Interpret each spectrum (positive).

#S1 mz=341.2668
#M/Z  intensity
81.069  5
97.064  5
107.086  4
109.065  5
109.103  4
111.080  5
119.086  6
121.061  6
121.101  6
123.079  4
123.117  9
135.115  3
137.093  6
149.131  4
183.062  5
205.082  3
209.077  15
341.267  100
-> Best ion formula, uncertain: C20H37O4+. This scan alone may not settle the call. Elutes at 334 s.

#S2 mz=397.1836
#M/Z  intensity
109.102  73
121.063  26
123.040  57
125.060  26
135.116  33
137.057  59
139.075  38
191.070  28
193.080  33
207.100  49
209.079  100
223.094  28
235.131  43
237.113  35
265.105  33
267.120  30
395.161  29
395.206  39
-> Low-mass fragments fit 135.116 C10H15+, 125.060 C7H9O2+, 109.102 C8H13+. Candidate ion formulas, none certain: C18H30NaO8+ (score 0.09, explains 82%). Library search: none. Elutes at 354 s.

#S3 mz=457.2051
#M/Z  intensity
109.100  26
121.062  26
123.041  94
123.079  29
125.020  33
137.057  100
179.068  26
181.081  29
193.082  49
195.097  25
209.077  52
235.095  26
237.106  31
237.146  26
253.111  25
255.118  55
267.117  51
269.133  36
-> Best ion formula, uncertain: C20H34NaO10+. The call may need more than this one scan. Estimated probability 0.64. Elutes at 360 s.
Peaks: 109.100 = C8H13+; 123.079 = C8H11O+; 125.020 = C4H6NaO3+; 237.146 = C12H22NaO3+

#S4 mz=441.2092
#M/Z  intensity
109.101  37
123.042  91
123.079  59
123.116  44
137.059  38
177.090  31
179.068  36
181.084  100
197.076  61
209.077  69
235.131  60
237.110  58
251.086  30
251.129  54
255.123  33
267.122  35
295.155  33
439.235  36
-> Likely formula C20H34O9 ([M+Na]+, ion C20H34NaO9+). This scan alone may not settle the call. Estimated probability 0.79. Elutes at 372 s.
Peaks: 109.101 = C8H13+; 123.079 = C8H11O+; 123.116 = C9H15+; 177.090 = C11H13O2+; 251.129 = C14H19O4+ (loss of C6H15NaO5)

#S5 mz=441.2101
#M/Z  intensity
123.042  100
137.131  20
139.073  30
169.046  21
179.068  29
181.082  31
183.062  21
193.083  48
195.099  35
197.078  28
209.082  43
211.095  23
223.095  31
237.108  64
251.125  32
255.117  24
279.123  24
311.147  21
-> Likely formula C20H34O9 ([M+Na]+, ion C20H34NaO9+). This scan alone may not settle the call. Estimated probability 0.81. Elutes at 374 s.
Peaks: 139.073 = C6H12NaO2+; 169.046 = C6H10NaO4+; 251.125 = C12H20NaO4+ (loss of C8H14O5)

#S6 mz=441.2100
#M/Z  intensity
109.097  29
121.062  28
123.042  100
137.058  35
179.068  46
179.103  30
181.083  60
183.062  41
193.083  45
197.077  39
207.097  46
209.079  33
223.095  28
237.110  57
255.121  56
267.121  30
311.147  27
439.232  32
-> Likely formula C20H34O9 ([M+Na]+, ion C20H34NaO9+). This scan alone may not settle the call. Estimated probability 0.77. Elutes at 376 s.
Peaks: 207.097 = C10H16NaO3+

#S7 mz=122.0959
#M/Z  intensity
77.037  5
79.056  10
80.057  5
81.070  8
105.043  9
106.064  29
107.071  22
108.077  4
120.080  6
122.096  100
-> Best ion formula, uncertain: C8H12N+. This scan alone may not settle the call. Elutes at 383 s.

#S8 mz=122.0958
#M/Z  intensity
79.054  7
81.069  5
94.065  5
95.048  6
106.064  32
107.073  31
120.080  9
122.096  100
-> Likely formula C8H11N ([M+H]+, ion C8H12N+). Estimated probability 0.88. Elutes at 385 s.
Structure candidates for C8H11N [M+H]+, most likely first: 2,4,6-Trimethylpyridine, Cc1cc(C)nc(C)c1 0.21; 3,5-Xylidine, Cc1cc(C)cc(N)c1 0.04; 2,3-Xylidine, Cc1cccc(N)c1C 0.03; 2,4-Dimethylaniline, Cc1ccc(N)c(C)c1 0.03; other 0.69
Peaks: 79.054 = C6H7+ (loss of C2H5N); 81.069 = C6H9+ (loss of C2H3N); 94.065 = C6H8N+ (loss of C2H4); 106.064 = C7H8N+ (loss of CH4); 107.073 = C7H9N+•; 122.096 = C8H12N+ (precursor)

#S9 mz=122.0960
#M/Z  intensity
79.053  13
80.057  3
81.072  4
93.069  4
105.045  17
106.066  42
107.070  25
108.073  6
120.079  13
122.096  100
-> Best ion formula, uncertain: C8H12N+. This scan alone may not settle the call. Elutes at 396 s.

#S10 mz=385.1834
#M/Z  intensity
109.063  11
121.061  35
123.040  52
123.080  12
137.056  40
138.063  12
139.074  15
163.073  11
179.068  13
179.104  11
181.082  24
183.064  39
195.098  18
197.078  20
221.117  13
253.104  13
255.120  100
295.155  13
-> Best ion formula, uncertain: C17H30NaO8+. Estimated probability 0.60. Elutes at 398 s.
Peaks: 123.080 = C8H11O+; 139.074 = C8H11O2+; 253.104 = C11H18NaO5+ (loss of C6H12O3)

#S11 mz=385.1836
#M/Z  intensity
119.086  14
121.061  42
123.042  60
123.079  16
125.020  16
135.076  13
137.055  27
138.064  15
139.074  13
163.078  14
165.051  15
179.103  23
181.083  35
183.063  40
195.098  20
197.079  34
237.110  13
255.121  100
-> Best ion formula, uncertain: C17H30NaO8+. Estimated probability 0.60. Elutes at 400 s.
Peaks: 119.086 = C9H11+; 123.079 = C8H11O+; 125.020 = C4H6NaO3+

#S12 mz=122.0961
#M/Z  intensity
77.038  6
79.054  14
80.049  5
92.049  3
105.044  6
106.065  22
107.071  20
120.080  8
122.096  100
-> Likely formula C8H11N ([M+H]+, ion C8H12N+). Estimated probability 0.89. Elutes at 401 s.
Structure candidates for C8H11N [M+H]+, most likely first: 2,4,6-Trimethylpyridine, Cc1cc(C)nc(C)c1 0.21; 3,5-Xylidine, Cc1cc(C)cc(N)c1 0.04; 2,3-Xylidine, Cc1cccc(N)c1C 0.03; 2,4-Dimethylaniline, Cc1ccc(N)c(C)c1 0.03; other 0.69
Peaks: 77.038 = C6H5+ (loss of C2H7N); 79.054 = C6H7+ (loss of C2H5N); 80.049 = C5H6N+ (loss of C3H6); 92.049 = C6H6N+ (loss of C2H6); 106.065 = C7H8N+ (loss of CH4); 122.096 = C8H12N+ (precursor)

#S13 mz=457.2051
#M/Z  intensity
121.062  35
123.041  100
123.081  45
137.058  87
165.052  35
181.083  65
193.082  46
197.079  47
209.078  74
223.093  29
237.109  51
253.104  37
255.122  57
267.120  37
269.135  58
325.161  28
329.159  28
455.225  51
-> Likely formula C20H34O10 ([M+Na]+, ion C20H34NaO10+). This scan alone may not settle the call. Estimated probability 0.71. Elutes at 405 s.
Peaks: 123.081 = C8H11O+; 253.104 = C11H18NaO5+; 269.135 = C12H22NaO5+ (loss of C8H12O5); 325.161 = C15H26NaO6+ (loss of C5H8O4); 329.159 = C16H25O7+ (loss of C4H9NaO3)

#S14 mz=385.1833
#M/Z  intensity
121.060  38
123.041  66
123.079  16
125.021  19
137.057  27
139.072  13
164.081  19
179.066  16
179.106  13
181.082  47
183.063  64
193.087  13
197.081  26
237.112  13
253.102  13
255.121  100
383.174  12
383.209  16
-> Best ion formula, uncertain: C17H30NaO8+. Estimated probability 0.60. Elutes at 406 s.
Peaks: 123.079 = C8H11O+; 125.021 = C4H6NaO3+; 139.072 = C6H12NaO2+; 253.102 = C11H18NaO5+ (loss of C6H12O3)

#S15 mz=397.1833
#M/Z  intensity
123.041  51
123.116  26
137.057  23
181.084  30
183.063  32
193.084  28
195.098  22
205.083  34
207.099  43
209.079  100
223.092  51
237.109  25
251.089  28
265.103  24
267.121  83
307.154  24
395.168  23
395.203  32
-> Likely formula C18H30O8 ([M+Na]+, ion C18H30NaO8+). This scan alone may not settle the call. Estimated probability 0.84. Elutes at 406 s.
Peaks: 123.116 = C9H15+; 205.083 = C10H14NaO3+ (loss of C8H16O5); 207.099 = C10H16NaO3+ (loss of C8H14O5); 251.089 = C11H16NaO5+ (loss of C7H14O3); 265.103 = C12H18NaO5+ (loss of C6H12O3); 307.154 = C17H23O5+ (loss of CH7NaO3)

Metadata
Organism or sample type: Penicillium janthinellum
Instrument: impact HD
Preparation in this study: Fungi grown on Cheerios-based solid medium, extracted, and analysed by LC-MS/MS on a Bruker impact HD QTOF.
Material: fungal culture extract
Medium: Cheerios-based medium
Study: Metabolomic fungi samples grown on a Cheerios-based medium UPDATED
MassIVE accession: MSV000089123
